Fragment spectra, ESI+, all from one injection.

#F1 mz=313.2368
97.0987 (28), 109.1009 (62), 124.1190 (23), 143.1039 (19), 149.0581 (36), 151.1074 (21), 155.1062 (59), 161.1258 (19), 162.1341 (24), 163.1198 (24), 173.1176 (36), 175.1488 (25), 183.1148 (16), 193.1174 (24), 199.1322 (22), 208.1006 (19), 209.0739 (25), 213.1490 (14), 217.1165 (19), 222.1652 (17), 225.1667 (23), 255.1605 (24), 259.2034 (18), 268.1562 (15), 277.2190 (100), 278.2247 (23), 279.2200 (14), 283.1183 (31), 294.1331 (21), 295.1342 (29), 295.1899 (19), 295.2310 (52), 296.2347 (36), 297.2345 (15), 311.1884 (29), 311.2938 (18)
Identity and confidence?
Ion C18H33O4+, likely [M+H]+ of C18H32O4; structure open. Some main peaks are unassigned, so the spectrum may be mixed. Elutes at 4.2 min.

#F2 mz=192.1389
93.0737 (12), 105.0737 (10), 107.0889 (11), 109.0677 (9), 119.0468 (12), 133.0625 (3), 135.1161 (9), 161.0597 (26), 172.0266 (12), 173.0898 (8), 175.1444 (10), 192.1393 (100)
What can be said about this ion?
Ion formula C12H18NO+; adduct and structure open. A better scan would help confirm this. Elutes at 4.2 min.

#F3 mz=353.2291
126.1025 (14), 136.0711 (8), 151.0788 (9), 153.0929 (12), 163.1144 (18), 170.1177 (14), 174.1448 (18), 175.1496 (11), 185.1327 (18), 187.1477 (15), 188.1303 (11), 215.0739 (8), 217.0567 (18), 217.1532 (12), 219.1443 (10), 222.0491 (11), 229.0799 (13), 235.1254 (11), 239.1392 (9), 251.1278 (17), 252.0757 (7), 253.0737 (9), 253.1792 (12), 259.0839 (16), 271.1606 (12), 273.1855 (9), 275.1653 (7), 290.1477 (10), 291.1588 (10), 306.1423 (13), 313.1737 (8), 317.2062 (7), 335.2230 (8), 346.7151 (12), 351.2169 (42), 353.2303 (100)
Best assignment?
Ion formula probably C20H33O5+. A better scan would help confirm this. Elutes at 4.2 min.

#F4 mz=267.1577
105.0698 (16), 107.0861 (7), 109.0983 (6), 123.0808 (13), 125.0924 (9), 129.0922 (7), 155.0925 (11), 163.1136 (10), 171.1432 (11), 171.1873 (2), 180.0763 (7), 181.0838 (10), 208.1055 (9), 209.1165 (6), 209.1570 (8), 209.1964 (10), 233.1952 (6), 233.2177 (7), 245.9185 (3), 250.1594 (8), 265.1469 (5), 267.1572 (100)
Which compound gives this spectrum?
Ion formula probably C15H23O4+. Elutes at 4.2 min.

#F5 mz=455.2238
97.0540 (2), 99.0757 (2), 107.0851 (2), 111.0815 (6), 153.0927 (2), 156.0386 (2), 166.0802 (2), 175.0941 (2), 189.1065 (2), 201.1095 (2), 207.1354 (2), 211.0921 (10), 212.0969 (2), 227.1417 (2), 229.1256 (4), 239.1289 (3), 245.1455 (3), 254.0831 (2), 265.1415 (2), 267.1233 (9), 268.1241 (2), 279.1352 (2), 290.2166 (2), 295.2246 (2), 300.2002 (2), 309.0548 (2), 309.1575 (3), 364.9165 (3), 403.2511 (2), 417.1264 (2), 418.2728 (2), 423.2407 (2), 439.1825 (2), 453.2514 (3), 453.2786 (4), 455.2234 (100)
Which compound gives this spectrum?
Ion formula C21H36NaO9+; adduct and structure open. This ion alone may not settle the call. Elutes at 4.3 min.

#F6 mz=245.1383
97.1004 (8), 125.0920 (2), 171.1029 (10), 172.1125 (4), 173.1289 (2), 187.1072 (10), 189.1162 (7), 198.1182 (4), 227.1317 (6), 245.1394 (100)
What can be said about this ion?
Ion formula probably C12H21O5+. A better scan would help confirm this. Elutes at 4.3 min.

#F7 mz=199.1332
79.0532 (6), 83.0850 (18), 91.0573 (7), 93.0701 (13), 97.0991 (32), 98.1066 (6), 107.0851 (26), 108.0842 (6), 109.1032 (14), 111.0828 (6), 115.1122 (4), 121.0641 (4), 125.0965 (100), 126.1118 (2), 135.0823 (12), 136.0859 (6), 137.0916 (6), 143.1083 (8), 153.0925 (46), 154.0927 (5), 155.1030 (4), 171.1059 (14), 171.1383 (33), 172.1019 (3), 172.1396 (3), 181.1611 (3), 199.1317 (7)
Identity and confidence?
Ion formula C11H19O3+; adduct and structure open. A better scan would help confirm this. Confidence 0.97. Elutes at 4.3 min.
Annotated peaks: m/z 79.0532 C6H7+; m/z 83.0850 C6H11+; m/z 93.0701 C7H9+; m/z 107.0851 C8H11+ (loss of C3H8O3); m/z 115.1122 C7H15O+ (loss of C4H4O2); m/z 125.0965 C8H13O+ (loss of C3H6O2); m/z 171.1383 C10H19O2+ (loss of CO); m/z 199.1317 precursor

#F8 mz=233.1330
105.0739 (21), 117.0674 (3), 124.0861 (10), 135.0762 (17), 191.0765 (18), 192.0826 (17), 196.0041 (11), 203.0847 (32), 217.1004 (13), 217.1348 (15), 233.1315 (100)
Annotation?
Ion formula probably C18H17+. A better scan would help confirm this. Elutes at 4.3 min.

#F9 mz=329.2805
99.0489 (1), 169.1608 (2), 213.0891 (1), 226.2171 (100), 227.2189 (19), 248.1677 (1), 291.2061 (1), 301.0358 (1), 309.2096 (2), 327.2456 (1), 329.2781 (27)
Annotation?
Ion C18H37N2O3+, likely [M+H]+ of C18H36N2O3; structure open. A better scan would help confirm this. Confidence 0.75. Elutes at 4.3 min.
Annotated peaks: m/z 226.2171 C14H28NO+; m/z 329.2781 precursor

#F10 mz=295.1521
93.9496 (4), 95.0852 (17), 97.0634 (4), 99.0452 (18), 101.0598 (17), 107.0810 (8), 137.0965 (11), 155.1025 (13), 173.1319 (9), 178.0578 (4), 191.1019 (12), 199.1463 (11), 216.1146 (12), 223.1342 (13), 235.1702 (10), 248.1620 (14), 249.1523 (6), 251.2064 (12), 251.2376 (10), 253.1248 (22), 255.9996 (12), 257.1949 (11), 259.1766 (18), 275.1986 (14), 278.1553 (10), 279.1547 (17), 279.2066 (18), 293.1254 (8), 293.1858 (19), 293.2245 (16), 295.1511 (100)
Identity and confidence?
Ion formula probably C11H23N2O7+. The call may need more than this one scan. Elutes at 4.3 min.

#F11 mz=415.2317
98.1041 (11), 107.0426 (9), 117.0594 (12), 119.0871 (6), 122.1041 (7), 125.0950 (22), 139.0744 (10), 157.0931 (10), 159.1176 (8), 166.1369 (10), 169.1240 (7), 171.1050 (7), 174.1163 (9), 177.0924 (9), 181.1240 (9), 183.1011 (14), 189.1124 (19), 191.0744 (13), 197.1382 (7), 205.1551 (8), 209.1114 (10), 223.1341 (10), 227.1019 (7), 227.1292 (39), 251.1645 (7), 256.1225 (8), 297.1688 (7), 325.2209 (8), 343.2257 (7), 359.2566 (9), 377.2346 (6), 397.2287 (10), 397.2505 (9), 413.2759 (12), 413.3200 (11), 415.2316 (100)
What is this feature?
Ion formula C21H35O8+; adduct and structure open. This ion alone may not settle the call. Elutes at 4.4 min.

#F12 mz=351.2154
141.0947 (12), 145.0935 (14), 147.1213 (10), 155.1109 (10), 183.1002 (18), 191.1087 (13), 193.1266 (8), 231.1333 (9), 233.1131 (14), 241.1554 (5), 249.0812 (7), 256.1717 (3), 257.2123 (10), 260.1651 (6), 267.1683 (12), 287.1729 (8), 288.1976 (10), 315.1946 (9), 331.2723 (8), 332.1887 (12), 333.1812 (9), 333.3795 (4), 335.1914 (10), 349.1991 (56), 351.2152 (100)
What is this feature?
Ion formula probably C20H31O5+. A better scan would help confirm this. Elutes at 4.4 min.

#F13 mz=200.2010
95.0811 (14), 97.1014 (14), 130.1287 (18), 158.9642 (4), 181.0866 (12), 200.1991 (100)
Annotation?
Ion formula probably C12H26NO+. Elutes at 4.4 min.

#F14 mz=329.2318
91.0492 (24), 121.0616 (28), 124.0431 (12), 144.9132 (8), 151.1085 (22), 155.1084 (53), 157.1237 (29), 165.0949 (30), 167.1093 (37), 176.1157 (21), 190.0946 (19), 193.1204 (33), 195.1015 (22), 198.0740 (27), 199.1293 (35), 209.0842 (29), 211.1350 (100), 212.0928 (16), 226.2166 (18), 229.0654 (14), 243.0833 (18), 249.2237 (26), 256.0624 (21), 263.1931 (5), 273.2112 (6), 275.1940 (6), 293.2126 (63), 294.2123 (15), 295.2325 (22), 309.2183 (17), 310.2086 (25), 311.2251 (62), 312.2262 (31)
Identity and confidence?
Ion formula probably C18H33O5+. Some main peaks are unassigned, so the spectrum may be mixed. Elutes at 4.4 min.

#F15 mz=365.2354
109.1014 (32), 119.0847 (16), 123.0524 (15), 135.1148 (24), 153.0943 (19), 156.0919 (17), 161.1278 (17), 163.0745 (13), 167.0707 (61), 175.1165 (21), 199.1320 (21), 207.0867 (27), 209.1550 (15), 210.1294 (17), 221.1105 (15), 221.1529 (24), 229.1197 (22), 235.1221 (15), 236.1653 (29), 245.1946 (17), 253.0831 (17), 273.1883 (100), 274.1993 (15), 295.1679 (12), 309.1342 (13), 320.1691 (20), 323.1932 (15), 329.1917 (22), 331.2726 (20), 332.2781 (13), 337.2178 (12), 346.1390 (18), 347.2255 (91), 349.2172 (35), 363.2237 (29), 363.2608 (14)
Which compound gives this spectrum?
Mass differences fit H2O to 347.2255. By mass alone: 109.1014 C8H13+. Formula: undetermined. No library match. Elutes at 4.4 min.

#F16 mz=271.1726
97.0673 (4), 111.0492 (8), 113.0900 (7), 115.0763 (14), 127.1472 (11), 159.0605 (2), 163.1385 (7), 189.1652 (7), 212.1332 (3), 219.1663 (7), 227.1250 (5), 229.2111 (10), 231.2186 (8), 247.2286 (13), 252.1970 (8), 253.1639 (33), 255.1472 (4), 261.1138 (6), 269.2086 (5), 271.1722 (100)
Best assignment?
Ion formula probably C15H27O2S+. This ion alone may not settle the call. Elutes at 4.5 min.

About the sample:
Organism: Homo sapiens
Acquired on: maXis
Study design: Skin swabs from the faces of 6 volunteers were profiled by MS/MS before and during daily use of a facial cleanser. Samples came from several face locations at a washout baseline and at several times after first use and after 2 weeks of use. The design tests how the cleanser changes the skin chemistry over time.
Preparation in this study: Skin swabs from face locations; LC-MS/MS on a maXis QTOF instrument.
Time: day 14, 24 hours after use
Treatment: Colgate facial cleanser
Material: facial skin swab
Data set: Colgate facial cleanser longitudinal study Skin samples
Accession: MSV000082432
